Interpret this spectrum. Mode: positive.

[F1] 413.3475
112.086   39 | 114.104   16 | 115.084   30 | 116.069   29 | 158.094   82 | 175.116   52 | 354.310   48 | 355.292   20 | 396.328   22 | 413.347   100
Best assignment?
[M+H]+ of C22H44N4O3; probably C16:0 N-Acyl Arginine, CCCCCCCCCCCCCCCC(=O)NC(CCCN=C(N)N)C(=O)O or a near isomer. Retention time: 355 s.

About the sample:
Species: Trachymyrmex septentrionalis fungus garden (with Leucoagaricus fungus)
Acquired on: maXis
Run details: health: healthy; material: fungus garden; extract: dichloromethane-methanol 2:1; setting: North Carolina (colony collection site); latitude and longitude as deposited: 34.41 N, 78.98 W; method: UPLC C18 reversed phase, maXis Q-TOF, ESI positive
Study: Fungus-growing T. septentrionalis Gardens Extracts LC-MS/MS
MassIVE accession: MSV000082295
